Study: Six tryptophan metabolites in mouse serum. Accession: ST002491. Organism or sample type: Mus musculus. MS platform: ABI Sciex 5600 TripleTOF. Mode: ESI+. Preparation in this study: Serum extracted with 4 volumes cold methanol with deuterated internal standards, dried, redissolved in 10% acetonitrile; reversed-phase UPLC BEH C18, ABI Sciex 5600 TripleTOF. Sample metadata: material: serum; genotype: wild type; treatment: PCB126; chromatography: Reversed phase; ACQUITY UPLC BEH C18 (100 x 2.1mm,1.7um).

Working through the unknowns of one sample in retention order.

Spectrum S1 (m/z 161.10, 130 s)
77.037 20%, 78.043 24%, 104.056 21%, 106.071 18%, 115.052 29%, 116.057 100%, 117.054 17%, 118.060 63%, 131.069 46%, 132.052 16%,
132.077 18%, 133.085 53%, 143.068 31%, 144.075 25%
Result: Reads as inorganic or metal-containing ion. A better scan would help confirm this.

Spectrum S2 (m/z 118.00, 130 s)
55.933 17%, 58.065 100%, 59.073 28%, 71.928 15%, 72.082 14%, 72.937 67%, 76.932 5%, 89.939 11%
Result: Reads as inorganic or metal-containing ion.

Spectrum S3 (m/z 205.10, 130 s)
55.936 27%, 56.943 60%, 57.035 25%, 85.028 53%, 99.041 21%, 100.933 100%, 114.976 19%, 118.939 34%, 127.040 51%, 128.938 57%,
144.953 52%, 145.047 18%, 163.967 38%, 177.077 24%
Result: Reads as inorganic or metal-containing ion. A better scan would help confirm this. The spectrum may be mixed.

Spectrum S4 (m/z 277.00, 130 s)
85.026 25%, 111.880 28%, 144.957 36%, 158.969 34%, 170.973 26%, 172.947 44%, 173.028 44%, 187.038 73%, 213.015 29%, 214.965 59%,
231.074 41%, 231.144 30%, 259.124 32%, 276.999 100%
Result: Reads as inorganic or metal-containing ion. A better scan would help confirm this.

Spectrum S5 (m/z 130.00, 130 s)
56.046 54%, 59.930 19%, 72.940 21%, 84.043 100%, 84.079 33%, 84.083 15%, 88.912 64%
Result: Reads as inorganic or metal-containing ion. A better scan would help confirm this.

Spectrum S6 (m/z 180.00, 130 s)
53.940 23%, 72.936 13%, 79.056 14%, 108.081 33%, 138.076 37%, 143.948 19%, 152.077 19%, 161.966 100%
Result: Reads as inorganic or metal-containing ion. A better scan would help confirm this.

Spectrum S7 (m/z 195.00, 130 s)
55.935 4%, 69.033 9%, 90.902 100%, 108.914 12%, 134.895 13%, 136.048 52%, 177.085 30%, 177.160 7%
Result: Reads as inorganic or metal-containing ion. A better scan would help confirm this.

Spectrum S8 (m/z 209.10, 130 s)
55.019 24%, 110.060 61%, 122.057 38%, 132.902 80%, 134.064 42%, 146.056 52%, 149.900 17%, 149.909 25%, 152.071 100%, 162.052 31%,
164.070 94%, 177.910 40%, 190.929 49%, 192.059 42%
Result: Reads as inorganic or metal-containing ion. A better scan would help confirm this. The spectrum may be mixed.

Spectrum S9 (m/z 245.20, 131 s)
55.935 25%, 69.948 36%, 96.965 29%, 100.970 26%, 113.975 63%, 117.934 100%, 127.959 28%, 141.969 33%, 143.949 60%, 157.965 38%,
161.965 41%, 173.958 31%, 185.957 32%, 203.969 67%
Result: Reads as inorganic or metal-containing ion.

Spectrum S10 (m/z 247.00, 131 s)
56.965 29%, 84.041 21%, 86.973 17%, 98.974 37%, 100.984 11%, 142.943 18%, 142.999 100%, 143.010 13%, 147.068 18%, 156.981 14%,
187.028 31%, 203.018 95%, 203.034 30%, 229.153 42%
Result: Reads as inorganic or metal-containing ion. A better scan would help confirm this.

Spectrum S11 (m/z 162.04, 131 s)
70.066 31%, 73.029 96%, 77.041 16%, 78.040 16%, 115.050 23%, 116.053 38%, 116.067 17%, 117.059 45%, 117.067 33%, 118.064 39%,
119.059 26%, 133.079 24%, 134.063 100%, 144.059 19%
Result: Formula: undetermined. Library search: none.

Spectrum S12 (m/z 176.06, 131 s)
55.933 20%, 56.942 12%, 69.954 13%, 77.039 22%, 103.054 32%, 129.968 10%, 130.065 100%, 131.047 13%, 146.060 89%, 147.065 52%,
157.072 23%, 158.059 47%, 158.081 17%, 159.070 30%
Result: Reads as inorganic or metal-containing ion. A better scan would help confirm this.

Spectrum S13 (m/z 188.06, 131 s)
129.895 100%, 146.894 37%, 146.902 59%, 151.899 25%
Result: Reads as inorganic or metal-containing ion. A better scan would help confirm this.

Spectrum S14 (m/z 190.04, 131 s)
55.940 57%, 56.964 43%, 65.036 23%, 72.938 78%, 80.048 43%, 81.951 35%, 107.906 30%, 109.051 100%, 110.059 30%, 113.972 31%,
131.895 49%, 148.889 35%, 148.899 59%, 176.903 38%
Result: Reads as inorganic or metal-containing ion. A better scan would help confirm this.

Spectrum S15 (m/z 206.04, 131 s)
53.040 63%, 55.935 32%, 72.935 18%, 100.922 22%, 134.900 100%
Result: Reads as inorganic or metal-containing ion. A better scan would help confirm this. The spectrum may be mixed.

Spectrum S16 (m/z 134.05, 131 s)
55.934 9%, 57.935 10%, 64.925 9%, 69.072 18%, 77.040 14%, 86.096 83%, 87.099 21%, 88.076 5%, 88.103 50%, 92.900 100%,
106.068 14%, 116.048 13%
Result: Reads as inorganic or metal-containing ion. A better scan would help confirm this.

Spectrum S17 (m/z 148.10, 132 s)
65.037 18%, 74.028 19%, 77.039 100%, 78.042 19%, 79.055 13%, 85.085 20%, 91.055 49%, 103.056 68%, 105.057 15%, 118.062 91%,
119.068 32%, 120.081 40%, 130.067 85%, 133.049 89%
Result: Reads as inorganic or metal-containing ion. A better scan would help confirm this.

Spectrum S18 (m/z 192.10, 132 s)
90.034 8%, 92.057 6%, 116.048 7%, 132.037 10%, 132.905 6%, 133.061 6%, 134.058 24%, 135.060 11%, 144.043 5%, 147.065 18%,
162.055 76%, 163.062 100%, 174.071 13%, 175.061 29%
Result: Formula: undetermined. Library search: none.

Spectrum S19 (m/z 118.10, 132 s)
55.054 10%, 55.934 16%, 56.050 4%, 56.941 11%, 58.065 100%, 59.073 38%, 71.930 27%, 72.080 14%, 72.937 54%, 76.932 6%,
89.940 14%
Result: Formula: undetermined. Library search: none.

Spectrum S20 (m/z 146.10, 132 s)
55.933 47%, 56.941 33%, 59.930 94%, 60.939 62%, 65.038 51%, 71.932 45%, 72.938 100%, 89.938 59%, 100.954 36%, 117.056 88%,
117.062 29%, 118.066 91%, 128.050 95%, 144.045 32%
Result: Reads as inorganic or metal-containing ion. A better scan would help confirm this.

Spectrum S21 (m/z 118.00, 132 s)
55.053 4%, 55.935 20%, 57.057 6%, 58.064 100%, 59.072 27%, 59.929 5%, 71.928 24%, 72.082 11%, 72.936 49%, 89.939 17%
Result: Reads as inorganic or metal-containing ion.

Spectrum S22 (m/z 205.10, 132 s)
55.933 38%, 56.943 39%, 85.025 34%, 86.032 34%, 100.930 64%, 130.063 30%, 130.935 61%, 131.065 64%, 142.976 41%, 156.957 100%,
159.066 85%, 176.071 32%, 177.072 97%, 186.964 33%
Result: Reads as inorganic or metal-containing ion. A better scan would help confirm this.

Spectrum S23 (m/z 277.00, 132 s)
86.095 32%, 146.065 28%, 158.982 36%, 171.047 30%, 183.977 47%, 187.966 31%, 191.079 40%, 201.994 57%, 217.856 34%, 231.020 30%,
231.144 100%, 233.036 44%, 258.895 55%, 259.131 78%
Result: Reads as inorganic or metal-containing ion. A better scan would help confirm this.

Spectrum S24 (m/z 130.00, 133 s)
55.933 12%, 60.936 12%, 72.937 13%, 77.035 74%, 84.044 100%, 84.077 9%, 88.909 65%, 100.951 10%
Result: Reads as inorganic or metal-containing ion.

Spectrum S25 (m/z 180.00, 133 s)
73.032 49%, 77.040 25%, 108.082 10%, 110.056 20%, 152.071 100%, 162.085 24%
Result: Reads as inorganic or metal-containing ion. A better scan would help confirm this.

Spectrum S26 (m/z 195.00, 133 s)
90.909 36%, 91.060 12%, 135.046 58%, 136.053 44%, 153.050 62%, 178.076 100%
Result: Reads as inorganic or metal-containing ion. A better scan would help confirm this.

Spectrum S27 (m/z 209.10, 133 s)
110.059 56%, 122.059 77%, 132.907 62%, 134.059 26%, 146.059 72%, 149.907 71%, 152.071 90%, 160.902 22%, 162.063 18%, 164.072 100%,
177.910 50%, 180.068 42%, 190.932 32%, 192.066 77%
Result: Reads as inorganic or metal-containing ion. A better scan would help confirm this.

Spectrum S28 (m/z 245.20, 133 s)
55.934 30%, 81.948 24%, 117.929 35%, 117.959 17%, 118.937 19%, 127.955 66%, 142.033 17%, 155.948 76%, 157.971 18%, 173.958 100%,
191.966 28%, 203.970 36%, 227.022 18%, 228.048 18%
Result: Reads as inorganic or metal-containing ion. A better scan would help confirm this.

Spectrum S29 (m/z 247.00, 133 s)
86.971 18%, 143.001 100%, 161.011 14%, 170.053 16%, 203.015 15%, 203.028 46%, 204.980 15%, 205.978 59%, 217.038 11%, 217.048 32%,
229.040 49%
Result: Reads as inorganic or metal-containing ion. A better scan would help confirm this.
